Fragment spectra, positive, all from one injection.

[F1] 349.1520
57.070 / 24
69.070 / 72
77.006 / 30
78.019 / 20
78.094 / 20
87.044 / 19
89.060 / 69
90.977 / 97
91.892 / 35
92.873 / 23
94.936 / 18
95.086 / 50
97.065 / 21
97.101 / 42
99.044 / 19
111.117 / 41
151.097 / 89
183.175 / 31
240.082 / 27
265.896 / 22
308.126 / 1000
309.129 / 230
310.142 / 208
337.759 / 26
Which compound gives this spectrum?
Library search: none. Formula: undetermined. Small ions: 151.097 C6H15O4+, 89.060 C4H9O2+, 69.070 C5H9+. tR 279 s.

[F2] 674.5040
57.034 / 43 "C3H5O+"
59.050 / 1000 "C3H7O+"
60.053 / 41
68.015 / 30
69.070 / 55 "C5H9+"
73.065 / 28
78.025 / 32
83.086 / 32
85.047 / 35
87.044 / 41 "C4H7O2+"
89.060 / 224 "C4H9O2+ (piece *COC(C)CO)"
91.892 / 43
97.011 / 36
97.101 / 42 "C7H13+"
102.135 / 34
117.091 / 299 "C6H13O2+"
133.086 / 115 "C6H13O3+"
175.133 / 120 "C9H19O3+"
177.113 / 42 "C8H17O4+"
191.155 / 35
233.153 / 33
235.839 / 41
271.200 / 35
302.114 / 34
305.673 / 34
402.148 / 35
421.405 / 40
436.328 / 33
451.480 / 35
533.073 / 39
Annotation?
Likely PPG (11), CC(O)COC(C)COC(C)COC(C)COC(C)COC(C)COC(C)COC(C)COC(C)COC(C)COC(C)CO (C33H68O12, [M+NH4]+). Likely class: Organooxygen compounds. tR 281 s.
Structure candidates for C33H68O12 [M+NH4]+, most likely first: PPG (11), CC(O)COC(C)COC(C)COC(C)COC(C)COC(C)COC(C)COC(C)COC(C)COC(C)COC(C)CO 86%; something else 14%

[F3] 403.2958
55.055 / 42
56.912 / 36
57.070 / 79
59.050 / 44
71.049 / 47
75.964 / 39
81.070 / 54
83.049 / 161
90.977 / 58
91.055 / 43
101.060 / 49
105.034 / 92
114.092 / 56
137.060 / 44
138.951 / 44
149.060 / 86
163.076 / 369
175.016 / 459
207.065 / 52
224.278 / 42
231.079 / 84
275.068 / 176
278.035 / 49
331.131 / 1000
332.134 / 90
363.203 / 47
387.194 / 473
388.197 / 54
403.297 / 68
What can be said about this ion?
Best ion formula, uncertain: C24H39N2O3+. This ion alone may not settle the call. Some main peaks are unassigned, so the spectrum may be mixed. tR 283 s.

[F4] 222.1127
58.066 / 588 "C3H8N+"
59.073 / 67
60.081 / 67 "C3H10N+"
72.937 / 48
73.029 / 29 "C3H5O2+"
79.055 / 69 "C6H7+"
91.054 / 165 "C7H7+"
93.070 / 197 "C7H9+"
97.969 / 32
111.969 / 50
112.967 / 33
113.964 / 429
118.042 / 50
119.049 / 557 "C8H7O+"
120.053 / 48
121.065 / 91 "C8H9O+"
123.080 / 26 "C8H11O+ loss of C4H5NO2"
131.974 / 59
135.044 / 128 "C8H7O2+ loss of C4H9NO"
139.964 / 47
140.962 / 64
141.959 / 611
149.024 / 36 "C8H5O3+ loss of C4H11N"
155.975 / 45
156.983 / 46
158.973 / 45
159.969 / 315
163.039 / 165 "C9H7O3+ loss of C3H9N"
163.112 / 29 "C11H15O+ loss of CHNO2"
165.055 / 215 "C9H9O3+ loss of C3H7N"
177.957 / 32
178.123 / 476 "C11H16NO+ loss of CO2"
179.126 / 77
182.986 / 38
200.973 / 51
222.113 / 1000 "precursor"
Annotation?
Best ion formula, uncertain: C12H16NO3+. tR 283 s.

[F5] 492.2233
53.037 / 53
57.918 / 55
59.050 / 301 "C3H7O+"
63.031 / 56
74.976 / 55
79.942 / 60
81.070 / 87 "C6H9+"
87.044 / 68 "C4H7O2+"
89.060 / 184 "C4H9O2+"
90.977 / 173
95.086 / 72 "C7H11+"
104.107 / 61
105.034 / 450 "C7H5O+"
105.070 / 174 "C8H9+"
117.091 / 123 "C6H13O2+"
123.117 / 59 "C9H15+"
149.024 / 272 "C8H5O3+"
149.060 / 1000 "C9H9O2+"
163.076 / 808 "C10H11O2+"
164.078 / 80
165.092 / 156 "C10H13O2+"
184.074 / 87
193.086 / 228 "C11H13O3+"
220.935 / 117
226.216 / 60 "C14H28NO+"
339.191 / 84
342.909 / 63
357.202 / 614
397.324 / 66
433.973 / 75
Which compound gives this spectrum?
Best ion formula, uncertain: C25H34NO9+. tR 284 s.
Structure candidates for C25H30O9 [M+NH4]+, most likely first: O=C(OCCOCCOCCOCCOCCOC(=O)c1ccccc1)C(=O)c1ccccc1 19%; something else 81%

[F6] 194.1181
58.066 / 139 "C3H8N+"
60.045 / 21 "C2H6NO+"
60.081 / 19
73.029 / 39 "C3H5O2+"
77.028 / 18
83.930 / 24
89.060 / 252
91.891 / 26
93.070 / 49 "C7H9+"
107.049 / 26 "C7H7O+ loss of C4H9NO"
107.086 / 19
108.961 / 22
109.959 / 128
112.006 / 26
113.964 / 65
121.101 / 28 "C9H13+ loss of C2H3NO2"
125.964 / 43
129.020 / 21
130.017 / 97
131.951 / 37
133.086 / 69
135.044 / 484 "C8H7O2+ loss of C3H9N"
135.117 / 196 "C10H15+ loss of CHNO2"
136.048 / 47
136.112 / 27 "C9H14N+ loss of C2H2O2"
137.060 / 22 "C8H9O2+ loss of C3H7N"
137.097 / 23 "C9H13O+ loss of C2H3NO"
149.961 / 39
153.949 / 41
170.973 / 19
171.849 / 18
171.959 / 22
172.978 / 22
177.016 / 18
177.128 / 18
194.118 / 1000 "precursor"
Annotation?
Best ion formula, uncertain: C11H16NO2+. tR 284 s.
Structure candidates for C11H16NO2 [M]+, most likely first: (3-carboxyphenyl)methyl-trimethylazanium, C[N+](C)(C)Cc1cccc(C(=O)O)c1 29%; (4-carboxyphenyl)methyl-trimethylazanium, C[N+](C)(C)Cc1ccc(C(=O)O)cc1 5%; something else 66%

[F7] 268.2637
54.026 / 48
55.055 / 228 "C4H7+"
57.070 / 293 "C4H9+"
60.045 / 221 "C2H6NO+"
61.040 / 55
67.055 / 106 "C5H7+"
69.070 / 606 "C5H9+"
71.050 / 48 "C4H7O+"
71.086 / 200 "C5H11+"
73.040 / 313
78.903 / 48
81.070 / 174 "C6H9+"
83.086 / 625 "C6H11+"
85.101 / 84 "C6H13+"
89.060 / 87
90.977 / 77
93.070 / 84 "C7H9+"
95.086 / 144 "C7H11+"
97.101 / 447 "C7H13+"
97.867 / 57
107.086 / 68 "C8H11+"
109.102 / 170 "C8H13+"
111.117 / 160 "C8H15+"
113.060 / 72
119.086 / 144 "C9H11+"
121.101 / 111 "C9H13+"
123.117 / 95 "C9H15+"
125.133 / 68 "C9H17+"
127.076 / 56
133.102 / 91 "C10H13+"
141.128 / 70 "C9H17O+"
151.112 / 55
226.253 / 295 "C15H32N+ loss of C2H2O"
227.256 / 80
251.201 / 147
268.264 / 1000 "precursor"
What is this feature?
Composition C17H34NO+; not identified further. This scan alone may not settle the call. tR 284 s.
Structure candidates for C17H33NO [M+H]+, most likely first: N-[(E)-pentadec-2-enyl]acetamide, CCCCCCCCCCCCC=CCNC(C)=O 11%; something else 89%

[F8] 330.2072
55.055 / 64 "C4H7+"
67.055 / 100 "C5H7+"
69.070 / 247 "C5H9+"
81.070 / 266 "C6H9+"
83.086 / 163 "C6H11+"
86.096 / 133 "C5H12N+"
89.060 / 64
90.977 / 81
91.054 / 72 "C7H7+"
93.070 / 130 "C7H9+"
95.086 / 209 "C7H11+"
97.101 / 111 "C7H13+"
98.984 / 61
99.081 / 87 "C6H11O+"
105.034 / 74 "C7H5O+"
105.070 / 140 "C8H9+"
107.086 / 107 "C8H11+"
109.101 / 151 "C8H13+"
111.117 / 66 "C8H15+"
112.076 / 110 "C6H10NO+"
121.102 / 118 "C9H13+"
125.097 / 64 "C8H13O+"
133.101 / 65 "C10H13+"
135.117 / 230 "C10H15+"
137.133 / 84 "C10H17+"
145.102 / 92 "C11H13+"
149.060 / 654 "C9H9O2+"
149.133 / 81 "C11H17+"
151.076 / 801 "C9H11O2+"
161.133 / 75 "C12H17+"
231.211 / 64 "C17H27+ loss of C3HNO3"
245.117 / 97 "C15H17O3+ loss of C5H11N"
259.206 / 64 "C18H27O+ loss of C2HNO2"
277.216 / 206
295.226 / 64
330.206 / 1000 "precursor"
What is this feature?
Best ion formula, uncertain: C20H28NO3+. tR 285 s.

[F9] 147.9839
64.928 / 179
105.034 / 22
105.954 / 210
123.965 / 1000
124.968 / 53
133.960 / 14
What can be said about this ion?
Reads as inorganic or metal-containing ion. tR 286 s.

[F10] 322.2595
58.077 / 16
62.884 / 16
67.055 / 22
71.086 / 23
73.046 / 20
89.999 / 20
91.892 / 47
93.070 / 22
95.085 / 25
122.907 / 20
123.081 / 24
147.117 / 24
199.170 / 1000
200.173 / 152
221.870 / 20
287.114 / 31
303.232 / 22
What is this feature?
C16H36NO5+; most likely C16H32O5 as [M+NH4]+. No structure assigned. Some main peaks are unassigned, so the spectrum may be mixed. tR 287 s.

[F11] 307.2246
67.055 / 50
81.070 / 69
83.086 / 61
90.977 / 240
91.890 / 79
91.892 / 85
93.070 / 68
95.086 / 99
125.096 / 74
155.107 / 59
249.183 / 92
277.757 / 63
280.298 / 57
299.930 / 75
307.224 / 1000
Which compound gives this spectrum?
Best ion formula, uncertain: C17H32NaO3+. Possibly formed in the source. tR 287 s.

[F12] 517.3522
53.957 / 52
72.898 / 55
81.070 / 56 "C6H9+"
90.977 / 81
97.013 / 59 "CH5O5+"
105.034 / 558 "C7H5O+"
123.081 / 73 "C8H11O+"
138.843 / 56
149.060 / 1000 "C9H9O2+"
174.915 / 64
176.873 / 58
211.198 / 72
396.775 / 62
517.352 / 458 "precursor"
Which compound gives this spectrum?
Best ion formula, uncertain: C31H49O6+. This scan alone may not settle the call. tR 288 s.
Structure candidates for C31H48O6 [M+H]+, most likely first: Fusidic acid, CC(=O)OC1CC2(C)C(CC(O)C3C4(C)CCC(O)C(C)C4CCC32C)C1=C(CCC=C(C)C)C(=O)O 15%; something else 85%

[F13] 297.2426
55.055 / 74 "C4H7+"
56.050 / 51
57.070 / 81 "C4H9+"
67.055 / 161 "C5H7+"
69.070 / 146 "C5H9+"
71.050 / 58 "C4H7O+"
71.086 / 42 "C5H11+"
79.054 / 115 "C6H7+"
81.070 / 325 "C6H9+"
83.086 / 143 "C6H11+"
87.044 / 47 "C4H7O2+"
91.054 / 51 "C7H7+"
93.070 / 116 "C7H9+"
95.086 / 312 "C7H11+"
97.065 / 60 "C6H9O+"
97.101 / 86 "C7H13+"
98.060 / 158
105.070 / 51 "C8H9+"
107.086 / 109 "C8H11+"
109.101 / 180 "C8H13+"
119.086 / 86 "C9H11+"
121.101 / 123 "C9H13+"
123.117 / 65 "C9H15+"
133.102 / 49 "C10H13+"
135.117 / 98 "C10H15+"
147.117 / 73 "C11H15+"
149.133 / 60 "C11H17+"
169.065 / 84
227.070 / 226
250.253 / 99
261.222 / 63 "C18H29O+ loss of 2 H2O"
262.254 / 50
279.232 / 292 "C18H31O2+ loss of H2O"
280.236 / 73
280.264 / 1000
281.267 / 88
Best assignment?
Composition C18H33O3+; not identified further. tR 289 s.

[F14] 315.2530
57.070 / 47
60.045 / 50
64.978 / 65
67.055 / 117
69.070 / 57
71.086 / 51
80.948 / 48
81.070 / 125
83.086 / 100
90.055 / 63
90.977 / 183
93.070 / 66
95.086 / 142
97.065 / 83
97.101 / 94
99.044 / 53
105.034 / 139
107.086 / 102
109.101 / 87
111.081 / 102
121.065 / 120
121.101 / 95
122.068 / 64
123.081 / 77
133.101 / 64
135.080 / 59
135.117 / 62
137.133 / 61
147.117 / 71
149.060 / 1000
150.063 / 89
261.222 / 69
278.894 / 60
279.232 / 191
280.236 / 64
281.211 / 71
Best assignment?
Composition C18H35O4+; not identified further. tR 289 s.

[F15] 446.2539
69.034 / 66 "C4H5O+"
69.911 / 26
81.070 / 39
95.086 / 34
107.086 / 98 "C8H11+"
119.086 / 1000 "C9H11+"
120.089 / 117
129.055 / 37
135.081 / 371 "C9H11O+"
147.066 / 61 "C6H11O4+"
195.972 / 30
212.965 / 31
216.804 / 32
225.768 / 28
246.277 / 32
368.151 / 32
Identity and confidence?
C25H36NO6+; most likely C25H32O6 as [M+NH4]+. No structure assigned. tR 291 s.
Structure candidates for C25H32O6 [M+NH4]+, most likely first: Cc1ccc(C2OC(C(O)CO)C3OC(c4ccc(C)c(C)c4)OC(C)C3O2)cc1C 13%; Cc1ccc(C2OC3COC(c4ccc(C(C)C)cc4)OC3C(C(O)CO)O2)cc1C 9%; Cc1ccc(C2OCC3OC(c4ccc(C(C)C)cc4)OC(C(O)CO)C3O2)cc1C 5%; something else 73%

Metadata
Organism: Homo sapiens
Acquired on: Q Exactive
Study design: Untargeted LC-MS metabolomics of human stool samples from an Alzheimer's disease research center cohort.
Material: stool
Data set: U19 Stanford ADRC Samples
